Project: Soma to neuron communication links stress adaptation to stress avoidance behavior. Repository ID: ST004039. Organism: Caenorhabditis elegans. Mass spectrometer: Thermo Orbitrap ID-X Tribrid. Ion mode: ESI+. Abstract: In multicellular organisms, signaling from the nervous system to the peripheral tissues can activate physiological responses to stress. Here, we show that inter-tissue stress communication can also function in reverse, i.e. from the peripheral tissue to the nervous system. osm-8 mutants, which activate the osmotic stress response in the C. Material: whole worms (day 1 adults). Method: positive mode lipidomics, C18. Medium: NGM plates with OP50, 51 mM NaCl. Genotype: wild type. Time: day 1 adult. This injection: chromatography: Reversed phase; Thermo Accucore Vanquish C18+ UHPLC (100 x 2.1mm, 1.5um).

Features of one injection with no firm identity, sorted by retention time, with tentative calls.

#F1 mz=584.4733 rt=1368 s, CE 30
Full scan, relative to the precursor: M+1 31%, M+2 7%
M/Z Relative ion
133.0857 100 C6H13O3+
89.0595 93 C4H9O2+
177.1123 40 C8H17O4+
371.2280 21 C16H35O9+
379.2320 19
Annotation: [M+NH4]+ of C30H62O9; a weak lead is CCCCCCCCCCCCCCOCCOCCOCCOCCOCCOCCOCCOCCO or something close to it. Class: Organooxygen compounds.
Chance of each structure for C30H62O9 [M+NH4]+: CCCCCCCCCCCCCCOCCOCCOCCOCCOCCOCCOCCOCCO (0.60) | other (0.40)

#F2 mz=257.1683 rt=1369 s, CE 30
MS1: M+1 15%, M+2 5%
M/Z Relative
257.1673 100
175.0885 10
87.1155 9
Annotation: Ion formula probably C13H25N2OS+. This scan alone may not settle the call.

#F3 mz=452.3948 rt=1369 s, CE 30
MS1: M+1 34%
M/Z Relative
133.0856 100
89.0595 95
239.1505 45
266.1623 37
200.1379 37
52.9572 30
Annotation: [M+NH4]+ of C24H50O6; a weak lead is CCCCCCCCCCCCCCOCCOCCOCCOCCOCCO or something close to it.
Chance of each structure for C24H50O6 [M+NH4]+: CCCCCCCCCCCCCCOCCOCCOCCOCCOCCO (0.52) | other (0.48)

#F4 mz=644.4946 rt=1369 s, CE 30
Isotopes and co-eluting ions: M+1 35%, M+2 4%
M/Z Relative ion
133.0858 100 C6H13O3+
89.0595 95 C4H9O2+
177.1131 38
590.1235 18
185.8635 13
90.9981 13
Annotation: Likely formula C32H66O11 ([M+NH4]+, ion C32H70NO11+). Class: Organooxygen compounds.
Chance of each structure for C32H66O11 [M+NH4]+: CCCCCCCCCCCCOCCOCCOCCOCCOCCOCCOCCOCCOCCOCCO (0.37) | CC(C)CC(C)CC(CC(C)C)OCCOCCOCCOCCOCCOCCOCCOCCOCCOCCO (0.06) | CCCCCCCCCCC(C)OCCOCCOCCOCCOCCOCCOCCOCCOCCOCCO (in silico) (0.04) | other (0.53)

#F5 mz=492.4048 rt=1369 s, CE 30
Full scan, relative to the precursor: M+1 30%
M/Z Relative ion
102.1277 100 C6H16N+
Annotation: Ion formula probably C30H54NO4+.

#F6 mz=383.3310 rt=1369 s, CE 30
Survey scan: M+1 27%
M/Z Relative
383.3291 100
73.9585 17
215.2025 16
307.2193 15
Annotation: Ion formula C27H43O+; adduct and structure open. This scan alone may not settle the call.

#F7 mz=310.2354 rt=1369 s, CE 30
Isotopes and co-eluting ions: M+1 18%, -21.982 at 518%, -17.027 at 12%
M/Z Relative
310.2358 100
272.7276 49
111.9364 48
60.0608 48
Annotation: Ion formula C16H33NNaO3+; adduct and structure open. This ion alone may not settle the call. Some main peaks are unassigned, so the spectrum may be mixed.

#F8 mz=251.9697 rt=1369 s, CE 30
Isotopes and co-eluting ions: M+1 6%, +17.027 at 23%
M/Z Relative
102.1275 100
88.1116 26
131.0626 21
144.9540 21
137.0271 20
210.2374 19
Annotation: No confident formula. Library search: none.

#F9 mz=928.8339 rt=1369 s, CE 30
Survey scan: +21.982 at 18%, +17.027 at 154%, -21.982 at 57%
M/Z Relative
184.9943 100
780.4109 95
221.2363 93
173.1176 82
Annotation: Ion formula probably C59H110NO6+. This scan alone may not settle the call. Some main peaks are unassigned, so the spectrum may be mixed.

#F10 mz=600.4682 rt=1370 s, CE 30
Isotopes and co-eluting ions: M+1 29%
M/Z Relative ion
133.0861 100 C6H13O3+
89.0597 87 C4H9O2+
177.1128 30 C8H17O4+
415.2546 18
589.7967 13
80.9160 11
Annotation: Likely Polidocanol, CCCCCCCCCCCCOCCOCCOCCOCCOCCOCCOCCOCCOCCO or a close isomer (C30H62O10, [M+NH4]+). Class: Organooxygen compounds.
Chance of each structure for C30H62O10 [M+NH4]+: Polidocanol, CCCCCCCCCCCCOCCOCCOCCOCCOCCOCCOCCOCCOCCO (0.71) | other (0.29)

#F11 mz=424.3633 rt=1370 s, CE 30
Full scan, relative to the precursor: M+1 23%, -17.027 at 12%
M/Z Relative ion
133.0862 100
239.1495 67 C10H23O6+ (loss of C12H27N)
88.1119 38
322.8898 34
245.1558 33
78.0631 31
Annotation: Ion formula probably C22H50NO6+.

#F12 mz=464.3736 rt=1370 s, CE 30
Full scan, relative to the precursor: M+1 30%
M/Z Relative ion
74.0963 100 C4H12N+
88.1123 9 C5H14N+
322.6883 7
85.0366 6
105.9703 6
205.0256 6
84.0110 5
Annotation: Ion formula probably C28H50NO4+.

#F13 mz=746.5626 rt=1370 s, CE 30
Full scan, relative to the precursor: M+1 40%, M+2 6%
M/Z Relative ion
89.0596 100 C4H9O2+
133.0862 98 C6H13O3+
177.1132 27
692.6481 23
461.2477 23
Annotation: Likely formula C37H76O13 ([M+NH4]+, ion C37H80NO13+).
Chance of each structure for C37H76O13 [M+NH4]+: CCCCCCCCCCCCCOCCOCCOCCOCCOCCOCCOCCOCCOCCOCCOCCOCCO (0.18) | other (0.82)

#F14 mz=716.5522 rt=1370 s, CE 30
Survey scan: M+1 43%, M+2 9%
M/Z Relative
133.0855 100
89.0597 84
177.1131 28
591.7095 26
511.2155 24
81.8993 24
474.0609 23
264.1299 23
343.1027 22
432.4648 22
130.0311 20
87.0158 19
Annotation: Ion formula probably C36H78NO12+. This scan alone may not settle the call.

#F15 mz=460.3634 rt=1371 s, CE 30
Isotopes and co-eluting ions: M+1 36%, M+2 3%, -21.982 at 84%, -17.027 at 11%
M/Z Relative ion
159.0652 100 C7H11O4+
383.3170 60
119.0857 44 C9H11+
300.1176 19
399.4249 17
Annotation: Ion formula probably C25H50NO6+.
